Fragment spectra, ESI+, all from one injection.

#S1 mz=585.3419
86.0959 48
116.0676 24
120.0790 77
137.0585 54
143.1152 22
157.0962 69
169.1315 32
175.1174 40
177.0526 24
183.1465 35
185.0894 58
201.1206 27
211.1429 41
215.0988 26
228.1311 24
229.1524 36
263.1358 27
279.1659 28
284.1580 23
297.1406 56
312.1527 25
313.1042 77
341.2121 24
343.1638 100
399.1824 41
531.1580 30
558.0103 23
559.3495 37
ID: Small ions: 157.0962 C7H13N2O2+, 86.0959 C5H12N+. Possible markers: 86.0959 (leucine or isoleucine immonium). No formula scored well. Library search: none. Retention 4.3 min.

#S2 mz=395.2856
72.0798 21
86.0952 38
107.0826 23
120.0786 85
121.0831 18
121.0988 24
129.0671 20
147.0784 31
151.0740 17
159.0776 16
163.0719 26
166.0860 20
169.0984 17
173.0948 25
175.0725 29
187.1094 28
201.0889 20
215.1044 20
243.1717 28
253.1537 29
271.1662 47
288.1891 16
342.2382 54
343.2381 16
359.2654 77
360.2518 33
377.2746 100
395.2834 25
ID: Losses from the precursor: H2O to 377.2746, 2 H2O to 359.2654. Small ions: 166.0860 C9H12NO2+, 86.0952 C5H12N+, 72.0798 C4H10N+. Possible markers: 86.0952 (leucine or isoleucine immonium). No formula scored well. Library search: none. Retention 3.9 min.

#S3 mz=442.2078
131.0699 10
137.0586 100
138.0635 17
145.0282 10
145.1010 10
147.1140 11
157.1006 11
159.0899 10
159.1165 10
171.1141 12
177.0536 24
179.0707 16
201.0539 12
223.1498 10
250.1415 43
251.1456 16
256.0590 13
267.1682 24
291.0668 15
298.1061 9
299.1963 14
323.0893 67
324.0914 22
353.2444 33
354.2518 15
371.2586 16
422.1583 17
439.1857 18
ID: Small ions: 159.1165 C12H15+, 157.1006 C12H13+, 145.1010 C11H13+, 131.0699 C6H11O3+. No formula scored well. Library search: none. Retention 4.5 min.

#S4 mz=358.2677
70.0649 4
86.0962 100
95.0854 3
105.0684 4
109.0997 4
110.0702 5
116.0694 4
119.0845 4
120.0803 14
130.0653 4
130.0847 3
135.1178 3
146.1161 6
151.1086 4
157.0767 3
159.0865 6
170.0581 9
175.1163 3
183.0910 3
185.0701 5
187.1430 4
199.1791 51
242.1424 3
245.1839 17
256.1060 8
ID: C18H36N3O4+; most likely C18H35N3O4 as [M+H]+. No structure assigned. This scan alone may not settle the call. (p = 0.85). Retention 3.7 min.
Annotated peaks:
  70.0649 C4H8N+
  86.0962 C5H12N+
  109.0997 C8H13+
  110.0702 C5H8N3+
  116.0694 C5H10NO2+
  120.0803 C8H10N+
  146.1161 C7H16NO2+
  187.1430 C9H19N2O2+
  199.1791 C11H23N2O+
  245.1839 C12H25N2O3+
Chance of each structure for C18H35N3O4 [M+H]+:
  Leu-leu-leu, CC(C)CC(N)C(=O)NC(CC(C)C)C(=O)NC(CC(C)C)C(=O)O 0.10
  Leu-Leu-Ile, CCC(C)C(NC(=O)C(CC(C)C)NC(=O)C(N)CC(C)C)C(=O)O 0.03
  Ile-Ile-Ile, CCC(C)C(N)C(=O)NC(C(=O)NC(C(=O)O)C(C)CC)C(C)CC 0.03
  other 0.84

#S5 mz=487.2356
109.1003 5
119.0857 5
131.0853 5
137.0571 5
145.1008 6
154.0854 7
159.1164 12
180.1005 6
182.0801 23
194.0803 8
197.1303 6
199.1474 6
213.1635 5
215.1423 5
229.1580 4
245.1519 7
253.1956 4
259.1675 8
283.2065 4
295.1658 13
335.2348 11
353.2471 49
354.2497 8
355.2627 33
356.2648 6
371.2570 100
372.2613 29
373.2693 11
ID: Ion formula probably C24H39O8S+. This scan alone may not settle the call. Much of the strong signal is not assigned to this ion. Retention 4.6 min.

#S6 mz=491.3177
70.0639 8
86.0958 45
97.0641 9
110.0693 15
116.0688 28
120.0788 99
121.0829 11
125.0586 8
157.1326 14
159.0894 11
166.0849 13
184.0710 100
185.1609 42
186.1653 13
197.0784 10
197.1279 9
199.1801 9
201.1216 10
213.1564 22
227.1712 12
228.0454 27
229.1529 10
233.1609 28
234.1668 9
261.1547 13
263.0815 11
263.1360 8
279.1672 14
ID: Small ions: 157.1326 C8H17N2O+, 86.0958 C5H12N+. No formula scored well. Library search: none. Retention 4.1 min.

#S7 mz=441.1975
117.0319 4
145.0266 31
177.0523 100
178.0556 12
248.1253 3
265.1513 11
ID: No formula scored well. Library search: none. Retention 4.1 min.

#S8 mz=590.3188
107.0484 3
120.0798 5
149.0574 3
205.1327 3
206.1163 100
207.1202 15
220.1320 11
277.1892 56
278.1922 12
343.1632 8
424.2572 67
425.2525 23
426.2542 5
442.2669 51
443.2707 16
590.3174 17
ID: Ion formula probably C34H44N3O6+. (p = 0.57). Retention 4.4 min.
Annotated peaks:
  120.0798 C8H10N+
  206.1163 C12H16NO2+
  220.1320 C13H18NO2+
  277.1892 C16H25N2O2+
  343.1632 C19H23N2O4+
  424.2572 C25H34N3O3+
  425.2525 C26H35NO4+•
  442.2669 C25H36N3O4+
  590.3174 precursor
Chance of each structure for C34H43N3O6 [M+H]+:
  O=C(CCc1ccc(O)cc1)NCCCCN(CCCNC(=O)CCc1ccc(O)cc1)C(=O)CCc1ccc(O)cc1 (in silico) 0.14
  other 0.86

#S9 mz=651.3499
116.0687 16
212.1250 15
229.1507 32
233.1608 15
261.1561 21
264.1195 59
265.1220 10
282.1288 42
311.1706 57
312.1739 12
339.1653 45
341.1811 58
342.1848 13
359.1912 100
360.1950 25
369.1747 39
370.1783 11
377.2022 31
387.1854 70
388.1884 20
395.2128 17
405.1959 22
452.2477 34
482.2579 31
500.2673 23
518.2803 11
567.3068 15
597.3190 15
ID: Losses from the precursor: 3 H2O to 597.3190. No formula scored well. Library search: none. Retention 3.9 min.

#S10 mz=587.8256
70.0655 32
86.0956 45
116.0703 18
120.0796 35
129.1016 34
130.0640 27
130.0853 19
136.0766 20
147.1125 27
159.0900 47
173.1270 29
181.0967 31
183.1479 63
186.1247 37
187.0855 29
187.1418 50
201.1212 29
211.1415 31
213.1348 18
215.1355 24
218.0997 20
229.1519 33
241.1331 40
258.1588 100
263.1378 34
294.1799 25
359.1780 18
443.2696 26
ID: Small ions: 159.0900 C10H11N2+, 130.0640 C9H8N+, 129.1016 C6H13N2O+, 120.0796 C8H10N+, 116.0703 C5H10NO2+, 86.0956 C5H12N+, 70.0655 C4H8N+. Possible markers: 159.0900 (tryptophan immonium), 130.0640 (indole methylene), 120.0796 (phenylalanine immonium). No formula scored well. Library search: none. Retention 3.7 min.

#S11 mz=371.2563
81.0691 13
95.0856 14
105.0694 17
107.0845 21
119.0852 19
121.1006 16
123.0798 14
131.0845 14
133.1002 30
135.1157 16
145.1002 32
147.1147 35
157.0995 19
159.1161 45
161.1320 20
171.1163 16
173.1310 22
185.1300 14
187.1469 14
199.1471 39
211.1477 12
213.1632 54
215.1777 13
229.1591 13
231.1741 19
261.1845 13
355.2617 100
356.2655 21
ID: Composition C24H35O3+; not identified further. (p = 1.00). Retention 4.5 min.
Annotated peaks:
  81.0691 C6H9+
  95.0856 C7H11+
  105.0694 C8H9+
  107.0845 C8H11+
  119.0852 C9H11+
  121.1006 C9H13+
  123.0798 C8H11O+
  131.0845 C10H11+
  133.1002 C10H13+
  135.1157 C10H15+
  145.1002 C11H13+
  157.0995 C12H13+
  159.1161 C12H15+
  161.1320 C12H17+
  171.1163 C13H15+
  173.1310 C13H17+
  187.1469 C14H19+
  199.1471 C15H19+
  211.1477 C16H19+
  213.1632 C16H21+
  215.1777 C16H23+
  231.1741 C16H23O+
  261.1845 C17H25O2+

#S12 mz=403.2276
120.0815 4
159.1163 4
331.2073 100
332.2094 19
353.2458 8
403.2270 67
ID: C18H36NaO8+; most likely C18H36O8 as [M+Na]+. No structure assigned. (p = 0.80). Retention 4.4 min.
Annotated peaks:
  331.2073 C15H32NaO6+ loss of C3H4O2
  403.2270 precursor
Chance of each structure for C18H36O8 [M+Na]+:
  CC(O)COC(C)COC(C)COC(C)COC(C)COCCC(=O)O 0.30
  CCC(C)COCCOCCOCCOCCOCCOCCC(=O)O 0.12
  CC(O)COC(C)COC(C)COC(C)COC(C)COC(C)C(=O)O (in silico) 0.03
  other 0.55

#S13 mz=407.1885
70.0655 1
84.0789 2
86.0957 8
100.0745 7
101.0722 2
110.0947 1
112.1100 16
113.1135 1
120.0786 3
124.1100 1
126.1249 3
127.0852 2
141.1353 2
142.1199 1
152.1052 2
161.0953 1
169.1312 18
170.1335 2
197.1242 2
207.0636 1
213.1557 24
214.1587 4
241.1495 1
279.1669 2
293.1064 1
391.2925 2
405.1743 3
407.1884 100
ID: Small ions: 86.0957 C5H12N+, 70.0655 C4H8N+. Possible markers: 86.0957 (leucine or isoleucine immonium). No formula scored well. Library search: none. Retention 4.0 min.

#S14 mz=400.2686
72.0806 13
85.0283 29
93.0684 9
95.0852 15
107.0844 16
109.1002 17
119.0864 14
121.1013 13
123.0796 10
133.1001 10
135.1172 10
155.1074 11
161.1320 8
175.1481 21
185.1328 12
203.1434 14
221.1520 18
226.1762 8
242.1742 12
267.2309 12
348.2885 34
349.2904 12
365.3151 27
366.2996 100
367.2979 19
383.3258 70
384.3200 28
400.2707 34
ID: Composition C21H38NO6+; not identified further. This scan alone may not settle the call. Much of the strong signal is not assigned to this ion. Retention 4.6 min.

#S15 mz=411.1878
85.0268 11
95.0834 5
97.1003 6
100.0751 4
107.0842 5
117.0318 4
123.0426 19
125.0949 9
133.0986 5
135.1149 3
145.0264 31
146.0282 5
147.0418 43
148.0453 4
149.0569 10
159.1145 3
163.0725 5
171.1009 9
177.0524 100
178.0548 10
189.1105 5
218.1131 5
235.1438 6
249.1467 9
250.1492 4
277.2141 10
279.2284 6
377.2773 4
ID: Ion formula probably C23H27N2O5+. This scan alone may not settle the call. Retention 4.2 min.

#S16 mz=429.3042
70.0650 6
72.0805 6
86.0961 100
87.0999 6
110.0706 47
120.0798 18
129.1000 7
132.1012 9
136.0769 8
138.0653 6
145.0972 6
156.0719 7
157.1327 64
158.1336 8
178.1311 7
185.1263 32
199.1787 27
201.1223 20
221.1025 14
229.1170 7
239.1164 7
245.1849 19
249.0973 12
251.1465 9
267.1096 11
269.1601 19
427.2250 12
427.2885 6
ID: C21H41N4O5+; most likely C21H40N4O5 as [M+H]+. No structure assigned. This scan alone may not settle the call. (p = 0.83). Retention 3.8 min.
Annotated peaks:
  70.0650 C4H8N+
  72.0805 C4H10N+
  86.0961 C5H12N+
  110.0706 C5H8N3+
  120.0798 C8H10N+
  132.1012 C6H14NO2+
  138.0653 C6H8N3O+
  145.0972 C6H13N2O2+
  157.1327 C8H17N2O+
  199.1787 C11H23N2O+
  201.1223 C9H17N2O3+
  221.1025 C10H13N4O2+
  229.1170 C10H17N2O4+
  245.1849 C12H25N2O3+
  269.1601 C12H21N4O3+

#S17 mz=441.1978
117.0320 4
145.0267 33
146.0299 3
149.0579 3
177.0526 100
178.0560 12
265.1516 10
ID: Ion formula probably C24H29N2O6+. This scan alone may not settle the call. Much of the strong signal is not assigned to this ion. Retention 4.2 min.

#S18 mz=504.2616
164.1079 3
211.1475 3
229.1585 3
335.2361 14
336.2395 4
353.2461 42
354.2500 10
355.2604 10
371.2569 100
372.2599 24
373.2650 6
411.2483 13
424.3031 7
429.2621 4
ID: Ion formula probably C24H42NO8S+. Another ion of the same compound would help confirm this. Much of the strong signal is not assigned to this ion. Retention 4.6 min.

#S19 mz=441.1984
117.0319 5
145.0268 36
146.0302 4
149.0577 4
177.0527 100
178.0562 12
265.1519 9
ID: Tentatively Diferuloyl putrescine, COc1cc(C=CC(=O)NCCCCNC(=O)C=Cc2ccc(O)c(OC)c2)ccc1O (C24H28N2O6, [M+H]+). This scan alone may not settle the call. (p = 0.69). Retention 4.3 min.
Annotated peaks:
  117.0319 C8H5O+
  145.0268 C9H5O2+
  177.0527 C10H9O3+
Chance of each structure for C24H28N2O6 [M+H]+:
  Diferuloyl putrescine, COc1cc(C=CC(=O)NCCCCNC(=O)C=Cc2ccc(O)c(OC)c2)ccc1O 0.69
  other 0.31

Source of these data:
Source: Mus musculus
Acquired on: maXis
Preparation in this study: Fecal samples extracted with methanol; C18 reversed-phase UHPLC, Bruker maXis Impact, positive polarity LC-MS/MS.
Material: feces
Method: C18 RP-UHPLC, positive mode, maXis Impact
Extract: methanol
Data set: SEED Mouse Fecal
MassIVE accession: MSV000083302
